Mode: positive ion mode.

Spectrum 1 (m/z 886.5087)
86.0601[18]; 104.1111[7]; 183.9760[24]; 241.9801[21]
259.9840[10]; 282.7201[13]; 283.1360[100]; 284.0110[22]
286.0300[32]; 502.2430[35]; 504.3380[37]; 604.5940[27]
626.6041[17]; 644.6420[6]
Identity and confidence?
Not annotated. Elutes at 24.9 min.

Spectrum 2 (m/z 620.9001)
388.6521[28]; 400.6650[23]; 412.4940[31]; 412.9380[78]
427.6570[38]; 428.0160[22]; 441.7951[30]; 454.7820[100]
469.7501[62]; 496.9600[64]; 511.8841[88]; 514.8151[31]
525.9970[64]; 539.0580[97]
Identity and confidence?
Reads as inorganic or metal-containing ion. Confidence 0.65. Elutes at 25.0 min.

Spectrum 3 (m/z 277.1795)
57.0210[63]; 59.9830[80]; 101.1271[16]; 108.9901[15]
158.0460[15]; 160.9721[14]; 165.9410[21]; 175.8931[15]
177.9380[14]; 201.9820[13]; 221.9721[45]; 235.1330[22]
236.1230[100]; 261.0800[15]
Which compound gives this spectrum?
Neutral losses: C3H6 to 235.1330. Elutes at 25.0 min.

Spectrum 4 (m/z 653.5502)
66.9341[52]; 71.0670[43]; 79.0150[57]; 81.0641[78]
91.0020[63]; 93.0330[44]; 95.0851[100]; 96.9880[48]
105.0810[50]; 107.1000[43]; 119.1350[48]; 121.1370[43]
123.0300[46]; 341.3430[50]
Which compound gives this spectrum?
Unassigned. Elutes at 25.4 min.

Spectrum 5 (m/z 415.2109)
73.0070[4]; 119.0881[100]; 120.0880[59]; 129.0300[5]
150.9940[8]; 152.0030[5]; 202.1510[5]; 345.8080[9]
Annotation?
Ion formula probably C24H31O6+. A better scan would help confirm this. Some main peaks are unassigned, so the spectrum may be mixed. Elutes at 25.1 min.

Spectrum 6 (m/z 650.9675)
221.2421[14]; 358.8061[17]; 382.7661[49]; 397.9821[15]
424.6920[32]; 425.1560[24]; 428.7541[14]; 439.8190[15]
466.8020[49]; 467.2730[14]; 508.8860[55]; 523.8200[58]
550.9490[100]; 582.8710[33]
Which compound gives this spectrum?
Reads as inorganic or metal-containing ion. Confidence 0.65. Elutes at 25.5 min.

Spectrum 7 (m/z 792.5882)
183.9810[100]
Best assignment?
Ion formula probably C46H83NO7P+. This ion alone may not settle the call. Elutes at 25.0 min.

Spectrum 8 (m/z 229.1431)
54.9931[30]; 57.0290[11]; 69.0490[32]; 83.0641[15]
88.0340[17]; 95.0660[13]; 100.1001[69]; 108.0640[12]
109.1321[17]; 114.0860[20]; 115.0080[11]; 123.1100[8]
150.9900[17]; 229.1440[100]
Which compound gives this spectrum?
Neutral losses: C5H7NO3 to 100.1001. Elutes at 25.0 min.

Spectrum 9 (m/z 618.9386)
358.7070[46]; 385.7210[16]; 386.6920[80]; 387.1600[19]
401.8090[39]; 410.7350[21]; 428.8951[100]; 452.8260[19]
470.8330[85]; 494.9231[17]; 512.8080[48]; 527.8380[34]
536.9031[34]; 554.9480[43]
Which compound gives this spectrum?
Reads as inorganic or metal-containing ion. Confidence 0.65. Elutes at 25.5 min.

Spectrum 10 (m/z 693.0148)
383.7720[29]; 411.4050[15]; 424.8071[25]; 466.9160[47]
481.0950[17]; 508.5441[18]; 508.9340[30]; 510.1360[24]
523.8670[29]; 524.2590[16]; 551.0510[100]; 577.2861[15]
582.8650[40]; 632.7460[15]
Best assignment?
Reads as inorganic or metal-containing ion. Confidence 0.65. Elutes at 25.2 min.

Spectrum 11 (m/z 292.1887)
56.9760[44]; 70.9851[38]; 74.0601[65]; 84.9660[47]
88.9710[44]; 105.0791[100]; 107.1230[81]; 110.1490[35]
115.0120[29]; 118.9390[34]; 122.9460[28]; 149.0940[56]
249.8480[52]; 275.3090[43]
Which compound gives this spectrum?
Not annotated. Elutes at 25.2 min.

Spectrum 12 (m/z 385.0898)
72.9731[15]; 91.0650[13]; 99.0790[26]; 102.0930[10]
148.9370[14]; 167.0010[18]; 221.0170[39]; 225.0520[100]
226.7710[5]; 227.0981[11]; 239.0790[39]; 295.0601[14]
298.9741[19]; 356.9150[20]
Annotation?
Ion formula probably C18H18NaO8+. Some main peaks are unassigned, so the spectrum may be mixed. Elutes at 25.0 min.

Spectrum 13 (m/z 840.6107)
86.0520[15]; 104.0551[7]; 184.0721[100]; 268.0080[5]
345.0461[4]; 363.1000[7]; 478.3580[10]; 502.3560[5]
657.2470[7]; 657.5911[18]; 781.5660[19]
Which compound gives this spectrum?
Tentatively the lipid PS O-41:4 (C47H86NO9P, [M+H]+). Confidence 0.57. Elutes at 25.0 min.
Assigned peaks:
  657.5911: C40H82O4P+ loss of C7H5NO5
  184.0721: C5H15NO4P+

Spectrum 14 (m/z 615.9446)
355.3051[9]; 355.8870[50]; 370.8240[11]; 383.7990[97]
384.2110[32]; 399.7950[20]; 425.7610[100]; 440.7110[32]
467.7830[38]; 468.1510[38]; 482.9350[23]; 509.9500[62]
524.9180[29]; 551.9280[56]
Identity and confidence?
Reads as inorganic or metal-containing ion. Confidence 0.65. Elutes at 24.9 min.

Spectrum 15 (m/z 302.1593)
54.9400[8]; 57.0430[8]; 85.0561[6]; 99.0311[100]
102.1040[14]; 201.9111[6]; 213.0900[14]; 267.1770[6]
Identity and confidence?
Candidate ion formulas, none certain: C14H24NO6+ (score 0.16, explains 38%). Elutes at 25.0 min.

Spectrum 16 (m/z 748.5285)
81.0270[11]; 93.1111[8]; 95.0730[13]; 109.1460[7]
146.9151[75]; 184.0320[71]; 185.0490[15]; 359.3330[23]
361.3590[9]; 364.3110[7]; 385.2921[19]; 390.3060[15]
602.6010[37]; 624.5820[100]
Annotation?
Ion formula C43H75NO7P+; adduct and structure open. A better scan would help confirm this. Some main peaks are unassigned, so the spectrum may be mixed. Elutes at 25.1 min.

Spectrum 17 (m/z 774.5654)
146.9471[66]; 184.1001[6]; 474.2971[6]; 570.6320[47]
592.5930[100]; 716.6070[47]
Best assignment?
Tentatively the lipid PS 36:0 (C42H82NO10P, [M+H-H2O]+). Confidence 0.67. Elutes at 25.3 min.
Assigned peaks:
  474.2971: C24H45NO6P+
  146.9471: C3O5P+

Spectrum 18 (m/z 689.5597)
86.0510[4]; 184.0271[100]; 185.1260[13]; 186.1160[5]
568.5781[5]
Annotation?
Ion formula probably C38H78N2O6P+. Confidence 0.51. Elutes at 25.2 min.

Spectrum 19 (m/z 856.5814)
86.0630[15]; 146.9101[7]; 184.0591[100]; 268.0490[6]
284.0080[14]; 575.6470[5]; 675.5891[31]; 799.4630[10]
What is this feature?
Tentatively the lipid PC 40:6 (C48H84NO8P, [M+Na]+). A better scan would help confirm this. Confidence 0.57. Elutes at 25.0 min.
Assigned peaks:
  184.0591: C8H10NO4+

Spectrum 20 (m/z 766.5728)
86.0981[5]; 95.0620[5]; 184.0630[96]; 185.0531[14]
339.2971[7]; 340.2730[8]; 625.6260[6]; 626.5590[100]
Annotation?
Ion formula probably C44H81NO7P+. A better scan would help confirm this. Elutes at 25.0 min.

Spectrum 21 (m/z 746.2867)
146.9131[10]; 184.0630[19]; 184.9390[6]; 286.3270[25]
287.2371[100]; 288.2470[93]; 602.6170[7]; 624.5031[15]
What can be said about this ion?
Candidate ion formulas, none certain: C41H45N3NaO7S+ (score 0.10, explains 59%). Elutes at 25.1 min.

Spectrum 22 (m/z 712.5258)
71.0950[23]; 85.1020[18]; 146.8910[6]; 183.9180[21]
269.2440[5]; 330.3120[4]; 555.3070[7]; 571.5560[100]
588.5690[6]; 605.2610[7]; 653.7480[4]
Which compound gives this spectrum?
Candidate ion formulas, none certain: C38H76NNaO7P+ (score 0.14, explains 39%). Elutes at 25.3 min.

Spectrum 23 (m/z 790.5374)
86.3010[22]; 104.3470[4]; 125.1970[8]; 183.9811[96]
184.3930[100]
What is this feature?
Ion formula probably C45H77NO8P+. Some main peaks are unassigned, so the spectrum may be mixed. Elutes at 25.0 min.

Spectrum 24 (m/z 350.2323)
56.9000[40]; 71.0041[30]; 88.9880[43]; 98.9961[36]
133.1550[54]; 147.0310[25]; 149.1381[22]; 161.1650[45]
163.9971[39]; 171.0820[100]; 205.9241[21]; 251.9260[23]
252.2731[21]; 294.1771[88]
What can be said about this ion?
Ion formula probably C20H32NO4+. Some main peaks are unassigned, so the spectrum may be mixed. Elutes at 25.5 min.

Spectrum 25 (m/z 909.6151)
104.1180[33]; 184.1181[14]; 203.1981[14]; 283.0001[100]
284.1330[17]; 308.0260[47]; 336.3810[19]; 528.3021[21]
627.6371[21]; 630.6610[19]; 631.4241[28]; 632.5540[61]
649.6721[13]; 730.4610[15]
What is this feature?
Unknown. Elutes at 25.4 min.

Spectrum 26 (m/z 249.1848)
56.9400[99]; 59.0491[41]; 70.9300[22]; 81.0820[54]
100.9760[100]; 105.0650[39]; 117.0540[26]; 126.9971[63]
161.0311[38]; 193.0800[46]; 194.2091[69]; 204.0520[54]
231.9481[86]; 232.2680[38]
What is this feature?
Ion formula probably C16H25O2+. Some main peaks are unassigned, so the spectrum may be mixed. Elutes at 25.2 min.

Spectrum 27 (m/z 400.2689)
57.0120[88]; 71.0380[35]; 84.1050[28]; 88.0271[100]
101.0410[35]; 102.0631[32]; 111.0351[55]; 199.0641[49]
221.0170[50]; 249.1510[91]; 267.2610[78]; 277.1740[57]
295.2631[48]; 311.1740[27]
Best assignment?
Ion formula probably C21H38NO6+. Some main peaks are unassigned, so the spectrum may be mixed. Elutes at 25.1 min.

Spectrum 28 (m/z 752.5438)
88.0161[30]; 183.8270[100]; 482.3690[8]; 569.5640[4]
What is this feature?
Ion formula probably C39H79NO10P+. Some main peaks are unassigned, so the spectrum may be mixed. Elutes at 25.3 min.

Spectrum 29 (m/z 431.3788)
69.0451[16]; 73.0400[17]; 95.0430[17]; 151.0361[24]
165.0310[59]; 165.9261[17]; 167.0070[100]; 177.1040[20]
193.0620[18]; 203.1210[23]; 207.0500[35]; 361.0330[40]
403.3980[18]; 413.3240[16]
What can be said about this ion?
No annotation. Elutes at 24.9 min.

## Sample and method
Sample origin: Homo sapiens
Instrument: Orbitrap Eclipse
Method: MS/MS in quadrupole linear ion trap
Material: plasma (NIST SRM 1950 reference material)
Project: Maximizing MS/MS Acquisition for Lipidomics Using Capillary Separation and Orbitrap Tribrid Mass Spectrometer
Tags: lipidomics, nanoLC, tribrid instrument
